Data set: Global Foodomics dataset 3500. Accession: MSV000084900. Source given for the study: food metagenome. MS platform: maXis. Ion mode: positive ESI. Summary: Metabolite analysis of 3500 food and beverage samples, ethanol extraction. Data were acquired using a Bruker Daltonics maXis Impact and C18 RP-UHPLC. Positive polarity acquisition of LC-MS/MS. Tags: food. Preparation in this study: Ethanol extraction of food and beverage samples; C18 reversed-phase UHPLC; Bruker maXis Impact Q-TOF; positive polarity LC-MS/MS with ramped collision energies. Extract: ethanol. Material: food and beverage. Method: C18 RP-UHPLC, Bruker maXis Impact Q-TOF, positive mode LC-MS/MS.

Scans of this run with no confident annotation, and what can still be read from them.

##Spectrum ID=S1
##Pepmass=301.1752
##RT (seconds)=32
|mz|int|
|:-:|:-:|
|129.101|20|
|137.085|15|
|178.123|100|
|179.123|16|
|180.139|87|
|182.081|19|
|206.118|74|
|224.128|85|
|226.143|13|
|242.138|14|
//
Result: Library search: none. Formula: undetermined. Neutral losses: C2H5NO2 to 226.143.

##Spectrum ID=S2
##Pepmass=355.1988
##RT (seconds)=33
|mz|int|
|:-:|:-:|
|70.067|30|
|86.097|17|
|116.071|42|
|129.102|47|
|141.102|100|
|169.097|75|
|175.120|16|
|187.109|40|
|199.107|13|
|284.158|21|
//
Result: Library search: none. Formula: undetermined. Small ions: 116.071 C5H10NO2+, 86.097 C5H12N+. Possible markers: 86.097 (leucine or isoleucine immonium).

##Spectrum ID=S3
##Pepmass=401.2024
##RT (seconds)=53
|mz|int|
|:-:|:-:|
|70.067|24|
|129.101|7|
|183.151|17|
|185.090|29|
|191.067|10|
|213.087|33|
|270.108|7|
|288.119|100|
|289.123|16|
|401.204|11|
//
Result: Ion C17H29N4O7+, likely [M+H]+ of C17H28N4O7; structure open.

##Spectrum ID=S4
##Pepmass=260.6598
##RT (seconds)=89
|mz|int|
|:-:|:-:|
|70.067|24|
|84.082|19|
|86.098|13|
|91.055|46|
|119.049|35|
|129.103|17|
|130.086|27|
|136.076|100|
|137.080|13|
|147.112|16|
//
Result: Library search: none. Formula: undetermined.

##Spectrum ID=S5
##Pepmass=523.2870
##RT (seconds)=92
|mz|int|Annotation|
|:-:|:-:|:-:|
|116.071|20|C5H10NO2+|
|141.101|76||
|169.097|100|C6H11N5O+•|
|170.100|18||
|187.108|17||
|240.135|25|C11H18N3O3+|
|284.159|42||
|337.189|23|C16H25N4O4+|
|454.268|29|C21H36N5O6+ loss of C3H3NO|
|523.288|16|C24H39N6O7+ precursor|
//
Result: Likely CC(N)C(=O)N1CCCC1C(=O)NC(C)C(=O)N1CCCC1C(=O)NC(C)C(=O)N1CCCC1C(=O)O or a close isomer (C24H38N6O7, [M+H]+). Estimated probability 0.75.
Ranked candidates for C24H38N6O7 [M+H]+: CC(N)C(=O)N1CCCC1C(=O)NC(C)C(=O)N1CCCC1C(=O)NC(C)C(=O)N1CCCC1C(=O)O (0.75); something else (0.25)

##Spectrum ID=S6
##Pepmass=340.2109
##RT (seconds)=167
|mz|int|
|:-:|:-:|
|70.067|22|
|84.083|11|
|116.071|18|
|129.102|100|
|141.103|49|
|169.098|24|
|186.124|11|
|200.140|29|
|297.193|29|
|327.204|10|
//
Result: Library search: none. Formula: undetermined. Small ions: 141.103 C7H13N2O+, 116.071 C5H10NO2+.

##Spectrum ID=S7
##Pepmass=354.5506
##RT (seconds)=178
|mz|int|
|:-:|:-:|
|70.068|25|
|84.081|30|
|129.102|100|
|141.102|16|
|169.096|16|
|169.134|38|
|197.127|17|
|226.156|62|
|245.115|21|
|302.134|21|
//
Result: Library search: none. Formula: undetermined. Small ions: 84.081 C5H10N+. Possible markers: 84.081 (lysine or pipecolate immonium).

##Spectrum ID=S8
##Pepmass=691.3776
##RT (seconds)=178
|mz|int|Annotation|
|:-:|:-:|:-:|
|141.102|19|C7H13N2O+|
|169.096|66|C6H11N5O+•|
|240.134|34|C9H16N6O2+•|
|266.150|18|C13H20N3O3+|
|284.161|66|C13H22N3O4+|
|337.188|56||
|380.230|14||
|408.223|36||
|452.250|42||
|691.377|100|C32H51N8O9+ precursor|
//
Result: Ion C32H51N8O9+, likely [M+H]+ of C32H50N8O9; structure open. Estimated probability 0.78.
Ranked candidates for C32H50N8O9 [M+H]+: CC(N)C(=O)N1CCCC1C(=O)NC(C)C(=O)N1CCCC1C(=O)NC(C)C(=O)N1CCCC1C(=O)NC(C)C(=O)N1CCCC1C(=O)O (0.40); something else (0.60)

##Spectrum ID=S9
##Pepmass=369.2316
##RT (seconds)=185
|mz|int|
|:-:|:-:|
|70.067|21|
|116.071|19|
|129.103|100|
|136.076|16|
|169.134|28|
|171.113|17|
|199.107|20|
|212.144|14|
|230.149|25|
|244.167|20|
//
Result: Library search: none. Formula: undetermined. Small ions: 171.113 C8H15N2O2+, 169.134 C9H17N2O+, 136.076 C8H10NO+, 129.103 C6H13N2O+, 116.071 C5H10NO2+. Possible markers: 136.076 (tyrosine immonium).

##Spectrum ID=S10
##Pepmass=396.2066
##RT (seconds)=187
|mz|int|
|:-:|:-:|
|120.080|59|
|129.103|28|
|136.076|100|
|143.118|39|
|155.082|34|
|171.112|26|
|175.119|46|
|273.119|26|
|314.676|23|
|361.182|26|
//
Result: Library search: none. Formula: undetermined. Small ions: 155.082 C7H11N2O2+, 129.103 C6H13N2O+.

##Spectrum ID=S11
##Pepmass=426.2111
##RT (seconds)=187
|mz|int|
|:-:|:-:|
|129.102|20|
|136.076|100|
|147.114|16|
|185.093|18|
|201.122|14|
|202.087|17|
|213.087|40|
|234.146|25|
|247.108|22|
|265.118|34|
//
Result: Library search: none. Formula: undetermined. Small ions: 136.076 C8H10NO+. Possible markers: 136.076 (tyrosine immonium).

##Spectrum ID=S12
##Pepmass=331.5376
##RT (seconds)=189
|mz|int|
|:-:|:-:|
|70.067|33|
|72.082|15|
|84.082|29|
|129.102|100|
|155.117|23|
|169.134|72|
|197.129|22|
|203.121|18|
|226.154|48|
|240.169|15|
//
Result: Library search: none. Formula: undetermined.

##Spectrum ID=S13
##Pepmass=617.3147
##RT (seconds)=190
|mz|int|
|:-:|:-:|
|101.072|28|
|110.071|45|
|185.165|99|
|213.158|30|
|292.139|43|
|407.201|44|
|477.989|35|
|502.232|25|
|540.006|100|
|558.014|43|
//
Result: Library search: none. Formula: undetermined. Small ions: 101.072 C4H9N2O+.

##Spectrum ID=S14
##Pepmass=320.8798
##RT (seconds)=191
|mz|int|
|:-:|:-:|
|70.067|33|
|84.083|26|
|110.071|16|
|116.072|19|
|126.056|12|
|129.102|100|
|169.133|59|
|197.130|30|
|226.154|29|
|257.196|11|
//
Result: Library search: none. Formula: undetermined. Small ions: 110.071 C5H8N3+. Possible markers: 110.071 (histidine immonium).

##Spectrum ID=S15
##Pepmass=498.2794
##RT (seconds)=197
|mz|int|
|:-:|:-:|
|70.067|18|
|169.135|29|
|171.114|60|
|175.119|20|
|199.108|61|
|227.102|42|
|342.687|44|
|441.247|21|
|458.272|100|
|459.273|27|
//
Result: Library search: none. Formula: undetermined. Small ions: 171.114 C8H15N2O2+, 169.135 C9H17N2O+.

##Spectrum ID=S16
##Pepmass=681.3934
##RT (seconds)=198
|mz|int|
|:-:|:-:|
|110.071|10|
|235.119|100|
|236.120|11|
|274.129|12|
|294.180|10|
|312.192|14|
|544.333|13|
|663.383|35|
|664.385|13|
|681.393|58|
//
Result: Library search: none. Candidate ion formulas, none certain: C31H53N8O9+ (95% of fragment height). Small ions: 110.071 C5H8N3+.

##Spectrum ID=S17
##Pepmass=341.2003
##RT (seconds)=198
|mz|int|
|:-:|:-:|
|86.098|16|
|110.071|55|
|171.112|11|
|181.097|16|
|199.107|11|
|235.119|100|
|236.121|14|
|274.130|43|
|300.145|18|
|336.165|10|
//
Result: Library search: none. Formula: undetermined. Small ions: 110.071 C5H8N3+. Possible markers: 110.071 (histidine immonium).

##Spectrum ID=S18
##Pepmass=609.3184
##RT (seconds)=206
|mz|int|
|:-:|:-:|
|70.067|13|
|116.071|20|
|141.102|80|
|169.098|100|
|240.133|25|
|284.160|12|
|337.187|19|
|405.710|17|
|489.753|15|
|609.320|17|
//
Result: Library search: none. Formula: undetermined. Small ions: 169.098 C8H13N2O2+, 116.071 C5H10NO2+.

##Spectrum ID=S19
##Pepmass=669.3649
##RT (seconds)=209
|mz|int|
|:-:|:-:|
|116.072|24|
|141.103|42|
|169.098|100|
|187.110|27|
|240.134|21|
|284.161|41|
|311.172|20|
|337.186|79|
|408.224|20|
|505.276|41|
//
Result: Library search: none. Formula: undetermined. Small ions: 169.098 C8H13N2O2+, 141.103 C7H13N2O+.

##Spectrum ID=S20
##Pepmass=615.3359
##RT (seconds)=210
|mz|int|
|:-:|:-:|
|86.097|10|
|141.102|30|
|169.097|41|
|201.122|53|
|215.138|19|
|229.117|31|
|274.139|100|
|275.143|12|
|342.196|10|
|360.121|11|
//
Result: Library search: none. Formula: undetermined. Small ions: 86.097 C5H12N+.

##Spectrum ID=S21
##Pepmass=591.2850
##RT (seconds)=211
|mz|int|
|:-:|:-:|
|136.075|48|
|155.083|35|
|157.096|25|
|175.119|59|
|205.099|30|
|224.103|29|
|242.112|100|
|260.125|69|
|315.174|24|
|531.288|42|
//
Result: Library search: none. Formula: undetermined.

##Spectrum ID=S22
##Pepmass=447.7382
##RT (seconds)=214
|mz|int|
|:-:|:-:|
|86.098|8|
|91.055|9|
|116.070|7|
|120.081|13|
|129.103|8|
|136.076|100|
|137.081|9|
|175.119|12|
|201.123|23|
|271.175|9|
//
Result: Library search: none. Formula: undetermined. Small ions: 129.103 C6H13N2O+, 120.081 C8H10N+, 91.055 C7H7+.

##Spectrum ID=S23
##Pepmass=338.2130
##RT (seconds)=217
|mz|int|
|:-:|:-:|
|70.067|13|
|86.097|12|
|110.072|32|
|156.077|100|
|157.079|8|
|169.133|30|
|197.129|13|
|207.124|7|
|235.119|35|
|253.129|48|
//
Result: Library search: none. Formula: undetermined. Small ions: 110.072 C5H8N3+, 86.097 C5H12N+. Possible markers: 110.072 (histidine immonium).

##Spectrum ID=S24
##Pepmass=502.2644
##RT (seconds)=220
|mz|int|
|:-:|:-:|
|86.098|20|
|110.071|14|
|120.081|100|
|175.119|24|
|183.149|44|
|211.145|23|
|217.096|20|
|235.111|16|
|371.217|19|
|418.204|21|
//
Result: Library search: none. Formula: undetermined. Small ions: 120.081 C8H10N+. Possible markers: 120.081 (phenylalanine immonium).

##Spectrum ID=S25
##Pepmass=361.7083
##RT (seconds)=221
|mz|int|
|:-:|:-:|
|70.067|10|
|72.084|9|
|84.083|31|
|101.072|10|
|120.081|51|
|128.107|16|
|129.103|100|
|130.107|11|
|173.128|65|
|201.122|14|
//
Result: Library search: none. Formula: undetermined. Small ions: 129.103 C6H13N2O+, 128.107 C7H14NO+, 120.081 C8H10N+, 101.072 C4H9N2O+. Possible markers: 120.081 (phenylalanine immonium).

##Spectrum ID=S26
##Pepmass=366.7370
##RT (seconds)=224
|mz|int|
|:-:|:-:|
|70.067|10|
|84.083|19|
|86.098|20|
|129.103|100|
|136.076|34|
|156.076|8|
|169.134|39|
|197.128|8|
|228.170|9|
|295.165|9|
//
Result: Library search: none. Formula: undetermined. Small ions: 129.103 C6H13N2O+.

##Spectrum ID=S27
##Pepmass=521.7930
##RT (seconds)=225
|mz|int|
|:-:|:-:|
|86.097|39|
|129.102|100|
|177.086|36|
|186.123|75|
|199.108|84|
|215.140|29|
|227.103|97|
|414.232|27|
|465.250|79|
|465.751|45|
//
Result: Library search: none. Formula: undetermined. Small ions: 86.097 C5H12N+. Possible markers: 86.097 (leucine or isoleucine immonium).

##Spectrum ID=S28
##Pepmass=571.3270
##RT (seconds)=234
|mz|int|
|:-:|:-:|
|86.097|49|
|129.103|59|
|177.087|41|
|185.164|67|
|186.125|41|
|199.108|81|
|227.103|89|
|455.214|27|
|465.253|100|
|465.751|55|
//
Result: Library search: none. Formula: undetermined. Small ions: 129.103 C6H13N2O+, 86.097 C5H12N+. Possible markers: 86.097 (leucine or isoleucine immonium).

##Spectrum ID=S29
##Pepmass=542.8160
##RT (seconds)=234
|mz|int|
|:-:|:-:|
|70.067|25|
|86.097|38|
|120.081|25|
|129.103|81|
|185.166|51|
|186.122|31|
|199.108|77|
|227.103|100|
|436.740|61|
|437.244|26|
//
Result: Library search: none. Formula: undetermined. Small ions: 129.103 C6H13N2O+, 120.081 C8H10N+, 86.097 C5H12N+. Possible markers: 120.081 (phenylalanine immonium), 86.097 (leucine or isoleucine immonium).

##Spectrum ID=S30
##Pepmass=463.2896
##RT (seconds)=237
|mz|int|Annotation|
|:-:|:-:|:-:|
|129.102|62|C6H13N2O+|
|143.118|72|C7H15N2O+|
|171.113|26|C8H15N2O2+|
|186.123|100||
|199.107|31||
|227.102|31||
|267.181|26|C11H24N4NaO2+|
|285.192|43||
|358.198|31||
|455.297|37||
//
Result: Ion C22H40N4NaO5+, likely [M+Na]+ of C22H40N4O5; structure open. This ion alone may not settle the call. Estimated probability 0.93.

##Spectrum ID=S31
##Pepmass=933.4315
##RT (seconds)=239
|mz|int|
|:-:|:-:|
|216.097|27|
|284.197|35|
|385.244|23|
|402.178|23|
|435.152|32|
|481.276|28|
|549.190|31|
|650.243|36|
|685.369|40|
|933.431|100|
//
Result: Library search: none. Formula: undetermined.

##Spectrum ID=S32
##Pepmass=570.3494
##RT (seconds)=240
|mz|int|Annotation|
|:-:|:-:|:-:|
|70.067|9||
|86.096|6|C5H12N+|
|185.165|17|C10H21N2O+|
|199.107|47|C7H13N5O2+•|
|227.102|54|C8H13N5O3+•|
|228.104|7||
|243.133|24|C9H17N5O3+•|
|261.144|10||
|358.197|100|C16H28N3O6+|
|359.200|16||
//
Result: Tentatively CC(C)CC(NC(=O)C(CC(C)C)NC(=O)C1CCCN1C(=O)C(N)C(C)C)C(=O)NC(CCC(=O)O)C(=O)O or a related isomer (C27H47N5O8, [M+H]+). Estimated probability 0.52.

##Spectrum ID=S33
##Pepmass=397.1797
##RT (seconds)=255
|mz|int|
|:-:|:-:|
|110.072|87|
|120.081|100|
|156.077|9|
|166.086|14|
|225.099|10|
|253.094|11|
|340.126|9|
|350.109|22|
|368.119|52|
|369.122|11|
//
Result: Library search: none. Formula: undetermined. Small ions: 156.077 C6H10N3O2+, 120.081 C8H10N+, 110.072 C5H8N3+. Possible markers: 120.081 (phenylalanine immonium), 110.072 (histidine immonium).

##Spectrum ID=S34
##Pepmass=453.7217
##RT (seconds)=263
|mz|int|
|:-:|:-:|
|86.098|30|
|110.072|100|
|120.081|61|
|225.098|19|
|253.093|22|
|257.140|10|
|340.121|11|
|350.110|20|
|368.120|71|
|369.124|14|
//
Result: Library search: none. Formula: undetermined. Small ions: 120.081 C8H10N+, 110.072 C5H8N3+. Possible markers: 120.081 (phenylalanine immonium), 110.072 (histidine immonium).
